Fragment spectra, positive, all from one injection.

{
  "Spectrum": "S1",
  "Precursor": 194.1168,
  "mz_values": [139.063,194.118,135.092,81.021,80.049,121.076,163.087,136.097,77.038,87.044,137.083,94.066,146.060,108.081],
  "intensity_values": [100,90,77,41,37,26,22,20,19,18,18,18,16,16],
  "annotation": ["C7H9NO2+•","C11H16NO2+ (precursor)","","C4H3NO+•","C5H6N+","","","","C6H5+","C4H7O2+","C8H11NO+•","C6H8N+","C9H8NO+","C7H10N+"]
}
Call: Likely formula C11H15NO2 ([M+H]+, ion C11H16NO2+). Estimated probability 0.89. It comes off at 5.9 min.
Structure candidates for C11H15NO2 [M+H]+, most likely first: 4-(Butylamino)benzoic acid, CCCCNc1ccc(C(=O)O)cc1 (8%) | Butyl 4-aminobenzoate, CCCCOC(=O)c1ccc(N)cc1 (5%) | 2-[(E)-but-2-enoxy]-5-methoxyaniline, CC=CCOc1ccc(OC)cc1N (4%) | other (83%)

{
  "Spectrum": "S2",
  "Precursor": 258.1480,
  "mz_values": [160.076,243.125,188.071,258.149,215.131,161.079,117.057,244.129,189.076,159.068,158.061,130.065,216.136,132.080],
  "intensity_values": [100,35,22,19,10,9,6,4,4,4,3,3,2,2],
  "annotation": ["C10H10NO+","C15H17NO2+•","C11H10NO2+","C16H20NO2+ (precursor)","","","","","","","","","",""]
}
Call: Likely formula C16H19NO2 ([M+H]+, ion C16H20NO2+). Estimated probability 0.89. It comes off at 5.9 min.
Structure candidates for C16H19NO2 [M+H]+, most likely first: 6-methoxy-2,2-dimethyl-1,3,4,10-tetrahydroacridin-9-one, COc1ccc2c(=O)c3c([nH]c2c1)CCC(C)(C)C3 (20%) | 7-methoxy-2,2-dimethyl-1,3,4,10-tetrahydroacridin-9-one, COc1ccc2[nH]c3c(c(=O)c2c1)CC(C)(C)CC3 (18%) | 7-methoxy-3,3-dimethyl-1,2,4,10-tetrahydroacridin-9-one, COc1ccc2[nH]c3c(c(=O)c2c1)CCC(C)(C)C3 (15%) | 5-methoxy-2,2-dimethyl-1,3,4,10-tetrahydroacridin-9-one, COc1cccc2c(=O)c3c([nH]c12)CCC(C)(C)C3 (10%) | other (37%)

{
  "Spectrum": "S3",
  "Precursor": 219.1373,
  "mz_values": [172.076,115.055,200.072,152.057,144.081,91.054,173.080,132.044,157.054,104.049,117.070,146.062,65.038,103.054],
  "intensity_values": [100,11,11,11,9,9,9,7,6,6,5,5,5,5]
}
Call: Tentative composition C14H19O2+. This spectrum alone may not be enough to confirm it. Much of the strong signal is not assigned to this ion. It comes off at 5.9 min.

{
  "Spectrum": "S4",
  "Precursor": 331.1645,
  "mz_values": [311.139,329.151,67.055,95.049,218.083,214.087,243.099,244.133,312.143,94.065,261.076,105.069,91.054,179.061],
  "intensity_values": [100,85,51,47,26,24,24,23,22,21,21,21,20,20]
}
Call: Ranked ion formulas (unconfirmed): C18H23N2O4+ 0.53. Top candidate: [M+H]+ of C18H22N2O4. Assuming C18H23N2O4+: fragment formulas: 244.133 C15H18NO2+, 214.087 C13H12NO2+, 179.061 C12H7N2+, 105.069 C8H9+, 95.049 C6H7O+, 94.065 C6H8N+, 91.054 C7H7+, 67.055 C5H7+. It comes off at 5.9 min.

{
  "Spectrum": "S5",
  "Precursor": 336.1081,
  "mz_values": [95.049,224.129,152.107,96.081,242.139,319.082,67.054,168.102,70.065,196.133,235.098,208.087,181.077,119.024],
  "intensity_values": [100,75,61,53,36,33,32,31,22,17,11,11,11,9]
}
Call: Losses from the precursor: NH3 to 319.082. Fragments with one fitting formula: 152.107 C9H14NO+, 96.081 C6H10N+, 70.065 C4H8N+, 67.054 C5H7+. It comes off at 5.9 min.

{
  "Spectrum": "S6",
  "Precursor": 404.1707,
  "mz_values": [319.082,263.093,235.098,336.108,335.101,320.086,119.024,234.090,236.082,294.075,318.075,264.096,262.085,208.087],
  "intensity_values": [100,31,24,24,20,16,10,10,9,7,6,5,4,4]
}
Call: Losses from the precursor: C5H8 to 336.108. It comes off at 5.9 min.

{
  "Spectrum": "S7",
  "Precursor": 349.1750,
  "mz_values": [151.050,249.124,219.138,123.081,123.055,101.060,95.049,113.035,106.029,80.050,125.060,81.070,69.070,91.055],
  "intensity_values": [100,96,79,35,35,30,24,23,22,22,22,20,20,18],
  "annotation": ["C7H7N2O2+","C13H17N2O3+","C14H19O2+","C8H11O+","C6H7N2O+","C5H9O2+","C6H7O+","C4H5N2O2+","C6H4NO+","C5H6N+","C7H9O2+","C6H9+","C5H9+","C7H7+"]
}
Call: Tentative composition C18H25N2O5+. Estimated probability 0.69. It comes off at 6.0 min.

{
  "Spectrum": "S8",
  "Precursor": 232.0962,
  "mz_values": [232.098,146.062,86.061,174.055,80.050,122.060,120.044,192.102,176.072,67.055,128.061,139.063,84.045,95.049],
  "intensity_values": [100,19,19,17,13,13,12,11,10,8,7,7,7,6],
  "annotation": ["C13H14NO3+ (precursor)","","","C10H8NO2+","C5H6N+","C7H8NO+","C7H6NO+","","","C5H7+","","C7H9NO2+•","C4H6NO+","C6H7O+"]
}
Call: Tentative composition C13H14NO3+. Estimated probability 0.58. It comes off at 6.0 min.

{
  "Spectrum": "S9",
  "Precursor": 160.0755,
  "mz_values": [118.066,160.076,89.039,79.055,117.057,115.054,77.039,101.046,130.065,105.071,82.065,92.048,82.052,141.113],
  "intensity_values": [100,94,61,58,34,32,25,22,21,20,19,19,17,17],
  "annotation": ["C8H8N+","C10H10NO+ (precursor)","C7H5+","C6H7+","C8H7N+•","C9H7+","C6H5+","","C9H8N+","","","","",""]
}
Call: Likely formula C10H9NO ([M+H]+, ion C10H10NO+). Estimated probability 0.81. It comes off at 6.0 min.

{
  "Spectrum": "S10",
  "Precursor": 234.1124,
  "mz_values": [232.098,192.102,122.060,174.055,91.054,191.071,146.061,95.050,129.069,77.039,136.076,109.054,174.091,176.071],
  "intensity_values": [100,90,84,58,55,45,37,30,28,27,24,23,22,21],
  "annotation": ["","C11H14NO2+","C7H8NO+","C10H8NO2+","C7H7+","C11H11O3+","C9H8NO+","C6H7O+","C10H9+","C6H5+","C8H10NO+","","C11H12NO+","C10H10NO2+"]
}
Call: Tentative composition C13H16NO3+. Estimated probability 0.63. It comes off at 6.0 min.

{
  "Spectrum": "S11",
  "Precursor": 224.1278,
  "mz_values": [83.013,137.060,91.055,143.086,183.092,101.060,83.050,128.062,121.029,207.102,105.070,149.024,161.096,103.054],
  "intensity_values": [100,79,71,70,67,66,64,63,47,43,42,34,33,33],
  "annotation": ["C4H3O2+","C8H9O2+","C7H7+","C11H11+","","C5H9O2+","C5H7O+","C10H8+•","C7H5O2+","C12H15O3+","C8H9+","","C11H13O+","C8H7+"]
}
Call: Tentative composition C12H18NO3+. Estimated probability 0.84. It comes off at 6.0 min.

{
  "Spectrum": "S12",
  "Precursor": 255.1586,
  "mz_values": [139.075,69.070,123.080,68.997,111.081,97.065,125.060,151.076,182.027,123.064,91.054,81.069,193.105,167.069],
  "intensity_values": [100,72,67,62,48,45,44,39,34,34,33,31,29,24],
  "annotation": ["C8H11O2+","C5H9+","C8H11O+","C3HO2+","C7H11O+","C6H9O+","C7H9O2+","C9H11O2+","","","C7H7+","C6H9+","",""]
}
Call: Tentative composition C14H23O4+. Estimated probability 0.65. It comes off at 6.0 min.

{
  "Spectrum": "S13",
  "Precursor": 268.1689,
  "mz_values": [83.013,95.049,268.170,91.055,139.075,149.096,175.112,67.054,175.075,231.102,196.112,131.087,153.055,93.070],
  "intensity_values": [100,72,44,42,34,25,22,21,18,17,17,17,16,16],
  "annotation": ["","C6H7O+","C18H22NO+ (precursor)","C7H7+","","C10H13O+","C12H15O+","C5H7+","","","C14H14N+","C10H11+","","C7H9+"]
}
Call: Tentative composition C18H22NO+. Estimated probability 0.58. It comes off at 6.0 min.
Structure candidates for C18H21NO [M+H]+, most likely first: MBBA, CCCCc1ccc(N=Cc2ccc(OC)cc2)cc1 (20%) | other (80%)

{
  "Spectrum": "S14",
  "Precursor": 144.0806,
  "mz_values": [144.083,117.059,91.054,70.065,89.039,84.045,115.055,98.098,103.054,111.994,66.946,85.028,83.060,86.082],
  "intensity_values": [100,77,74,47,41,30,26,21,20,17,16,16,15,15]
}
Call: Tentative composition C10H10N+. It comes off at 6.1 min.

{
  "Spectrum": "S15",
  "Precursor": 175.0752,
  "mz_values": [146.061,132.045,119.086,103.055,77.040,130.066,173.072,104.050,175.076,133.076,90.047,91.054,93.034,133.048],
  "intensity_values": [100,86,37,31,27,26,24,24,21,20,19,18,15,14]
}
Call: Tentative composition C11H11O2+. Much of the strong signal is not assigned to this ion. It comes off at 6.1 min.

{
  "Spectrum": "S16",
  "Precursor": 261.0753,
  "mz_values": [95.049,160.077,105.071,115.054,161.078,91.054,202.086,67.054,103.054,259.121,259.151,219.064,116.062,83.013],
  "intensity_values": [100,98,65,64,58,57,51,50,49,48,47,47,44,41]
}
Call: Fragments with one fitting formula: 115.054 C9H7+, 103.054 C8H7+, 91.054 C7H7+, 83.013 C4H3O2+, 67.054 C5H7+. It comes off at 6.1 min.

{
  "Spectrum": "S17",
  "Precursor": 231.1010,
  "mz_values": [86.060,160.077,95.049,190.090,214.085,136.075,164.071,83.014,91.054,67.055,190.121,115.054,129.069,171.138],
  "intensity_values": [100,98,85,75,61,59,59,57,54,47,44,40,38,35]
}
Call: Tentative composition C14H15O3+. Much of the strong signal is not assigned to this ion. It comes off at 6.1 min.

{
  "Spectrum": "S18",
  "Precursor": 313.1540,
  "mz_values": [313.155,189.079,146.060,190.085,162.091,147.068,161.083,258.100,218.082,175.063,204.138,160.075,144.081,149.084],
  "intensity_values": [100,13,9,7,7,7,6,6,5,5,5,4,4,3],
  "annotation": ["C18H21N2O3+ (precursor)","C11H11NO2+•","C9H8NO+","C11H12NO2+","C10H12NO+","C9H9NO+•","C10H11NO+•","C14H14N2O3+•","C12H12NO3+","C10H9NO2+•","C13H18NO+","C10H10NO+","C10H10N+","C9H11NO+•"]
}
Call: Likely formula C18H20N2O3 ([M+H]+, ion C18H21N2O3+). Estimated probability 0.87. It comes off at 6.1 min.
Structure candidates for C18H20N2O3 [M+H]+, most likely first: 25CN-NBOH, COc1cc(CCNCc2ccccc2O)c(OC)cc1C#N (24%) | COc1cc2c(cc1OC)CN(C(=O)Nc1ccccc1)CC2 (4%) | other (72%)

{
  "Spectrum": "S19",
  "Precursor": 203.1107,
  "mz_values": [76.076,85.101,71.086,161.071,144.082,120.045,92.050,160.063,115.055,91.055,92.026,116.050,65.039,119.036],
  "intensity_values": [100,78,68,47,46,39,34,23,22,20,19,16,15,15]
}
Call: Fragments with one fitting formula: 85.101 C6H13+, 76.076 C3H10NO+, 71.086 C5H11+. It comes off at 6.1 min.

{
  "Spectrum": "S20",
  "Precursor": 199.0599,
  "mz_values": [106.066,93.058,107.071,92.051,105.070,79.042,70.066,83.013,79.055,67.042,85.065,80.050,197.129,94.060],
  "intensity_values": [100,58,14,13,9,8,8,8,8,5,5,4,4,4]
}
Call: Fragments with one fitting formula: 106.066 C7H8N+, 92.051 C6H6N+, 83.013 C4H3O2+, 79.055 C6H7+. It comes off at 6.2 min.

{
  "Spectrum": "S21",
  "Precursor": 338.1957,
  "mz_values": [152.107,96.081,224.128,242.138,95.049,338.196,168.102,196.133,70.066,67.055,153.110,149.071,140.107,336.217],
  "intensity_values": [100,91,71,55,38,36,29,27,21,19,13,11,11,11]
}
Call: Ranked ion formulas (unconfirmed): C18H28NO5+ 0.64. Assuming C18H28NO5+: main product ions: 242.138 C12H20NO4+, 224.128 C12H18NO3+, 196.133 C11H18NO2+, 168.102 C9H14NO2+, 152.107 C9H14NO+, 140.107 C8H14NO+, 96.081 C6H10N+, 95.049 C6H7O+, 70.066 C4H8N+, 67.055 C5H7+. It comes off at 6.2 min.

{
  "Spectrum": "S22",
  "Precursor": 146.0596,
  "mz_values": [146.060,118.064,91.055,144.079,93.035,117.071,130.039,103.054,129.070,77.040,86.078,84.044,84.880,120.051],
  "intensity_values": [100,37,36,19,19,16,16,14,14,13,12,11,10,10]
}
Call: The ion is C9H8NO+. Possibly formed in the source. It comes off at 6.2 min.

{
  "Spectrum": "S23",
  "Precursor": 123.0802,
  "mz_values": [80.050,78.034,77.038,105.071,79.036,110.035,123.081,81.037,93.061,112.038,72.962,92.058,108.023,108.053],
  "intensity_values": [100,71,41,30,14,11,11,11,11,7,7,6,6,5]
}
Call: Likely formula C8H10O ([M+H]+, ion C8H11O+). Much of the strong signal is not assigned to this ion. It comes off at 6.2 min.

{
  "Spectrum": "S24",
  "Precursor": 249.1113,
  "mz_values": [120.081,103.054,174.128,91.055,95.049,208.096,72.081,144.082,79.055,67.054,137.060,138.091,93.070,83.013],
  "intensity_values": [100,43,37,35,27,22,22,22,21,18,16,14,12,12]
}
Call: Losses from the precursor: C6H10O4 to 103.054. Fragments with one fitting formula: 144.082 C10H10N+, 120.081 C8H10N+, 103.054 C8H7+, 95.049 C6H7O+, 93.070 C7H9+, 91.055 C7H7+, 83.013 C4H3O2+, 79.055 C6H7+, 72.081 C4H10N+, 67.054 C5H7+. It comes off at 6.2 min.

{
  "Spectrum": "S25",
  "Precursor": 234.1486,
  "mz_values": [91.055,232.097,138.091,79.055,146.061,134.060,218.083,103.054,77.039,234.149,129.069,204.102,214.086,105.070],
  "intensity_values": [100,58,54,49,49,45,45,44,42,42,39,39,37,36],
  "annotation": ["C7H7+","","C8H12NO+","","C9H8NO+","C8H8NO+","","C8H7+","C6H5+","C14H20NO2+ (precursor)","C10H9+","C12H14NO2+","","C8H9+"]
}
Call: Tentative composition C14H20NO2+. Estimated probability 0.84. It comes off at 6.2 min.

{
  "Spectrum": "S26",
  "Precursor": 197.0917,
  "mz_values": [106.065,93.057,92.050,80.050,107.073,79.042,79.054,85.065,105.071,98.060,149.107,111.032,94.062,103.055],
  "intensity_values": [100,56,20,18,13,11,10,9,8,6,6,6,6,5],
  "annotation": ["C7H8N+","C6H7N+•","C6H6N+","C5H6N+","C7H9N+•","C5H5N+•","C6H7+","C5H9O+","","C5H8NO+","","","","C8H7+"]
}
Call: Likely formula C9H12N2O3 ([M+H]+, ion C9H13N2O3+). Estimated probability 0.72. It comes off at 6.2 min.

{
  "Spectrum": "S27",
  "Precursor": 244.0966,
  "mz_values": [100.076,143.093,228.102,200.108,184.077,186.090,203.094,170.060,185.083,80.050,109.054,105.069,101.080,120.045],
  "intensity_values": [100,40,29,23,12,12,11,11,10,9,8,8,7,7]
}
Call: Losses from the precursor: CO2 to 200.108, C2H4O2 to 184.077. Fragments with one fitting formula: 105.069 C8H9+, 80.050 C5H6N+. It comes off at 6.2 min.

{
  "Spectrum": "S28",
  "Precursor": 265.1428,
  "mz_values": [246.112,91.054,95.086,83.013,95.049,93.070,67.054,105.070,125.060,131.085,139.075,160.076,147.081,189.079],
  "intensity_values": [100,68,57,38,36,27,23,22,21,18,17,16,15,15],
  "annotation": ["","C7H7+","C7H11+","C4H3O2+","C6H7O+","C7H9+","C5H7+","C8H9+","C7H9O2+","C10H11+","C8H11O2+","","C10H11O+",""]
}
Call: Likely formula C15H20O4 ([M+H]+, ion C15H21O4+). Estimated probability 0.80. It comes off at 6.2 min.
Structure candidates for C15H20O4 [M+H]+, most likely first: C=C1C(=O)OCC1CC=C(C)CC1CC(C)C(=O)O1 (21%) | other (79%)

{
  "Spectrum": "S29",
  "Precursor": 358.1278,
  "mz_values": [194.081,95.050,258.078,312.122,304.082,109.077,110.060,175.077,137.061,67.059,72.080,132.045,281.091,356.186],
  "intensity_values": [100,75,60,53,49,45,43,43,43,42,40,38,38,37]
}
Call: Tentative composition C19H20NO6+. It comes off at 6.2 min.

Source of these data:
Source: Penicillium chrysogenum
Mass spectrometer: impact II
Preparation in this study: Fungal extracts analyzed on a Bruker Impact II QTOF mass spectrometer.
Sample: material: fungal extract
Data set: Set of Amazonian fungal strains part 3
